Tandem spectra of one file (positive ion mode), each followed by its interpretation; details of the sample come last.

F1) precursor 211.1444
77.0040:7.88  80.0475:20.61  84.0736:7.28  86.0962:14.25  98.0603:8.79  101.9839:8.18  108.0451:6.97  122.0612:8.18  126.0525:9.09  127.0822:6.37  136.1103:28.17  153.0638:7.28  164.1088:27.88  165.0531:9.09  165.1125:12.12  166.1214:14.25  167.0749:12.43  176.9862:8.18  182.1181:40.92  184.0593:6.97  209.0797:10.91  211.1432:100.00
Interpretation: Likely formula C11H18N2O2 ([M+H]+, ion C11H19N2O2+). It comes off at 187 s.

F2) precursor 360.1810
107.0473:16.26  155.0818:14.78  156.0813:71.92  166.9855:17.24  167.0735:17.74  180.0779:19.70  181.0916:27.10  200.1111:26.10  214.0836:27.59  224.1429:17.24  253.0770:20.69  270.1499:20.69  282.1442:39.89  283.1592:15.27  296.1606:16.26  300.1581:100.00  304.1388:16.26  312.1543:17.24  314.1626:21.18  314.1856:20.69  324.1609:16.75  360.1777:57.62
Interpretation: Neutral losses: 2 H2O to 324.1609, C2H4O2 to 300.1581. Peaks explained: 300.1581 C18H22NO3+, 270.1499 C17H20NO2+, 156.0813 C11H10N+. Tentative composition C20H26NO5+. Estimated probability 0.59. It comes off at 191 s.

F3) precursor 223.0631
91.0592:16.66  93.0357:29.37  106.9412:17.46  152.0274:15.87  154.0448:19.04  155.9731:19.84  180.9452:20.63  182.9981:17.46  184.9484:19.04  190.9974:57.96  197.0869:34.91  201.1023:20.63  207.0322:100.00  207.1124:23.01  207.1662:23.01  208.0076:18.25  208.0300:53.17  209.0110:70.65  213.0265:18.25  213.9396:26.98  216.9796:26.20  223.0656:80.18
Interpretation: Likely siloxane background ion. This scan alone may not settle the call. Estimated probability 0.93. It comes off at 201 s.

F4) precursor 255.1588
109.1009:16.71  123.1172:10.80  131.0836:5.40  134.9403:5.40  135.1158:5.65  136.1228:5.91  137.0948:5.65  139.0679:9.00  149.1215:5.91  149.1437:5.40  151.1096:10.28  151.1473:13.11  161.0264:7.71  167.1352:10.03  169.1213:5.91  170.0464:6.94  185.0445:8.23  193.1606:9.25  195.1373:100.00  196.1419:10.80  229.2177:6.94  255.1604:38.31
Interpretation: Neutral losses: C2H4O2 to 195.1373, C5H8O4 to 123.1172, C6H10O4 to 109.1009. Tentative composition C14H23O4+. Estimated probability 0.68. It comes off at 203 s.

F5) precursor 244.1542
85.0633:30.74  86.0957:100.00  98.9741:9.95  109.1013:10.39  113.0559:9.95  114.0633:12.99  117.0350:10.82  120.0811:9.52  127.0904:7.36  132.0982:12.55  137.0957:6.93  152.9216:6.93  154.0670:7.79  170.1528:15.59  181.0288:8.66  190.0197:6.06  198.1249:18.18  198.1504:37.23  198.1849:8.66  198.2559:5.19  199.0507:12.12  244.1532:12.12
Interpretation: Neutral losses: C2H2O3 to 170.1528. The ion is C12H22NO4+. This scan alone may not settle the call. Estimated probability 0.96. It comes off at 204 s.

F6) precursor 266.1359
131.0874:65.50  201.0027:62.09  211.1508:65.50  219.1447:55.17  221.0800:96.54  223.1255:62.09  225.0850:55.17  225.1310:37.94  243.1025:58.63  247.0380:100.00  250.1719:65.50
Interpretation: Tentative composition C12H21NNaO4+. Another ion of the same compound would help confirm this. It comes off at 204 s.

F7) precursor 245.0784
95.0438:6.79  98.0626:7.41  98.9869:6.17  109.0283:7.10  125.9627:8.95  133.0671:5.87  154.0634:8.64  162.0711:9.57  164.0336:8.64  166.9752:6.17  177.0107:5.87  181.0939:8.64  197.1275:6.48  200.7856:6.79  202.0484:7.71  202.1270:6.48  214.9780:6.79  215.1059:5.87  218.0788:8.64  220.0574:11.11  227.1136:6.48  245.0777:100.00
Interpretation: Tentative composition C12H14NaO4+. This scan alone may not settle the call. It comes off at 212 s.

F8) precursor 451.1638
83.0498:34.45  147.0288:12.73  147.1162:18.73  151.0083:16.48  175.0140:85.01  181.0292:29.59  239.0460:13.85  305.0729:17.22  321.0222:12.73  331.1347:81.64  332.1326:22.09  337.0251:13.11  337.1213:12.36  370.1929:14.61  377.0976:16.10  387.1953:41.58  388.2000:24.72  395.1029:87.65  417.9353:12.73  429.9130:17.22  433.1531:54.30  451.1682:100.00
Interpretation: Neutral losses: H2O to 433.1531, C4H8 to 395.1029. Fragments with one fitting formula: 147.1162 C11H15+, 83.0498 C5H7O+. No confident formula. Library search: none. It comes off at 214 s.

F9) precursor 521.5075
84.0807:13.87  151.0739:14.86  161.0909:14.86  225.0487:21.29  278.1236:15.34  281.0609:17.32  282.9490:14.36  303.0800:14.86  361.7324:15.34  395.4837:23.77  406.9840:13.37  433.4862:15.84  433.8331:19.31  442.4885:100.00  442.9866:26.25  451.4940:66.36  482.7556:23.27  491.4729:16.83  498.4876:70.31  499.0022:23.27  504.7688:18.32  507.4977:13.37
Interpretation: Fragments with one fitting formula: 161.0909 C6H13N2O3+, 84.0807 C5H10N+. No confident formula. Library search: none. It comes off at 216 s.

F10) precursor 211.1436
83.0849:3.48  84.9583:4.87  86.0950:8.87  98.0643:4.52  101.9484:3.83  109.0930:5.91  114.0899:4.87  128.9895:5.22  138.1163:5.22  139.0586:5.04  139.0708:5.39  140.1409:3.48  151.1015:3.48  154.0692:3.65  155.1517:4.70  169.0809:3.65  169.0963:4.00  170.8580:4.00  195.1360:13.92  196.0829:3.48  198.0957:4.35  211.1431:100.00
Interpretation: Neutral losses: C3H6 to 169.0963. Fragment formulas: 169.0963 C8H13N2O2+, 114.0899 C6H12NO+, 83.0849 C6H11+. Tentative composition C11H19N2O2+. It comes off at 220 s.

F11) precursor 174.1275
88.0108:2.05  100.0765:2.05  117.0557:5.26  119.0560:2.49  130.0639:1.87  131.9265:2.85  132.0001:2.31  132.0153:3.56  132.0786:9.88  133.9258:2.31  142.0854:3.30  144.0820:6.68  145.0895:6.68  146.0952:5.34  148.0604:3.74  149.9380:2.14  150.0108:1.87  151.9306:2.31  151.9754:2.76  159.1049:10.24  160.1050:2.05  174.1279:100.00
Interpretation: Neutral losses: C2H4 to 146.0952. [M+H]+ of C12H15N; best candidate, uncertain: 2,2,4-Trimethyl-1,2-dihydroquinoline, CC1=CC(C)(C)Nc2ccccc21. It comes off at 223 s.

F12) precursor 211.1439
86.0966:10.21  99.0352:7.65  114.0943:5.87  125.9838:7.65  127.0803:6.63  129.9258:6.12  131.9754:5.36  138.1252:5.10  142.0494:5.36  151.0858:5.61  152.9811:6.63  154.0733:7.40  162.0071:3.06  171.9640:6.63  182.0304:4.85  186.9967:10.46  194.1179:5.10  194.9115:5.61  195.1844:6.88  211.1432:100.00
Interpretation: Neutral losses: NH3 to 194.1179. Likely formula C11H18N2O2 ([M+H]+, ion C11H19N2O2+). It comes off at 261 s.

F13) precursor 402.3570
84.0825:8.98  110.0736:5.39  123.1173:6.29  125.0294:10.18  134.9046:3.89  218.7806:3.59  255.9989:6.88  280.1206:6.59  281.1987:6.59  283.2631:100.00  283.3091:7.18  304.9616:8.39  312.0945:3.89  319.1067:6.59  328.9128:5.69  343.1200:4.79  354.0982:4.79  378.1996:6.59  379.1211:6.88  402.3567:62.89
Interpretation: The ion is C23H48NO4+. This scan alone may not settle the call. Estimated probability 0.91. It comes off at 286 s.

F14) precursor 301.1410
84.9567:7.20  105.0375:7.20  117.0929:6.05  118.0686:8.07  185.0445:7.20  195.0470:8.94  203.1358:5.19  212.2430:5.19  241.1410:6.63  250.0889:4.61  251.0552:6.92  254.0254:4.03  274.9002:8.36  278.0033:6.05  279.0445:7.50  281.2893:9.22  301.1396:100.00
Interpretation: Tentative composition C16H22NaO4+. This scan alone may not settle the call. It comes off at 303 s.

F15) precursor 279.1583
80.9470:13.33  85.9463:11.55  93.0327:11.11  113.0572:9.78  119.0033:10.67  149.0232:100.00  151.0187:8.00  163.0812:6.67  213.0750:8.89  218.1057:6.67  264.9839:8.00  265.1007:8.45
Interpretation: Peaks explained: 149.0232 C8H5O3+, 93.0327 C6H5O+. Likely formula C16H22O4 ([M+H]+, ion C16H23O4+). Estimated probability 0.86. It comes off at 303 s.
Chance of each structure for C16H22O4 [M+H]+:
- Octyl hydrogen phthalate, CCCCCCCCOC(=O)c1ccccc1C(=O)O 19%
- Dibutyl phthalate, CCCCOC(=O)c1ccccc1C(=O)OCCCC 7%
- Diisobutyl phthalate, CC(C)COC(=O)c1ccccc1C(=O)OCC(C)C 7%
- 2-Methyl butyl propyl phthalate, CCCOC(=O)c1ccccc1C(=O)OCC(C)CC 4%
- none of these 63%

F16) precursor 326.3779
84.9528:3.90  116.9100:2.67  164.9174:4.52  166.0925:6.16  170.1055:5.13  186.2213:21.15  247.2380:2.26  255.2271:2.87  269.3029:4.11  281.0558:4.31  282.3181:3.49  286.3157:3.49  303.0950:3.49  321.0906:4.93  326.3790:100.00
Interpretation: [M]+ of C22H48N; a weak lead is Didecyl-dimethylammonium, CCCCCCCCCC[N+](C)(C)CCCCCCCCCC or something close to it. It comes off at 315 s.

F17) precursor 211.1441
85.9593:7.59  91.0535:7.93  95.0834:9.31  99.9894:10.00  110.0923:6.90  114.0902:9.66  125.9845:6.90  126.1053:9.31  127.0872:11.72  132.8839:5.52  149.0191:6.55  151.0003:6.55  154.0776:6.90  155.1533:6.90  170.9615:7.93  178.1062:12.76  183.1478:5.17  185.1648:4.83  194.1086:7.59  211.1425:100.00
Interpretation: Neutral losses: CO to 183.1478. Peaks explained: 155.1533 C9H19N2+, 127.0872 C6H11N2O+, 114.0902 C6H12NO+, 91.0535 C7H7+. Tentative composition C11H19N2O2+. It comes off at 333 s.

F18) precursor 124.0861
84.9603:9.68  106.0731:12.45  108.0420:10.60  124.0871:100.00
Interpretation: The ion is C6H10N3+. This scan alone may not settle the call. It comes off at 338 s.

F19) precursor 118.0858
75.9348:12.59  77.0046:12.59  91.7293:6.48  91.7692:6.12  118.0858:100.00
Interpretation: Tentative composition C5H12NO2+. This scan alone may not settle the call. It comes off at 347 s.

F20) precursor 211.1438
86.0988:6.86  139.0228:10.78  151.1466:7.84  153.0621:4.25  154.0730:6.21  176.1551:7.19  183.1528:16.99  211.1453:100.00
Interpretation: Likely formula C11H18N2O2 ([M+H]+, ion C11H19N2O2+). It comes off at 367 s.

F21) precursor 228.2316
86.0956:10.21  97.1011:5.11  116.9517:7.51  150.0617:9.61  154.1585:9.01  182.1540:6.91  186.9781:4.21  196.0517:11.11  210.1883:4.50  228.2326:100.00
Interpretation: Tentative composition C14H30NO+. This scan alone may not settle the call. It comes off at 373 s.

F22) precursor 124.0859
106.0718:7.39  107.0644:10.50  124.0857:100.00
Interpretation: The ion is C6H10N3+. This scan alone may not settle the call. It comes off at 384 s.

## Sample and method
Organism listed for the study: Homo sapiens
Acquired on: maXis
Study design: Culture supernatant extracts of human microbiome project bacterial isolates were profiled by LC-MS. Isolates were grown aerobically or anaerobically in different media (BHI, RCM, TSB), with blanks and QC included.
Sample metadata: method: C18 reverse phase, positive ESI, maXis Impact HD; material: culture supernatant; medium: reinforced clostridial medium; extract: SPE, 100% methanol elution; setting: aerobic; strain: Escherichia sp. 3 2 53FAA
Data set: HMP cultures full set
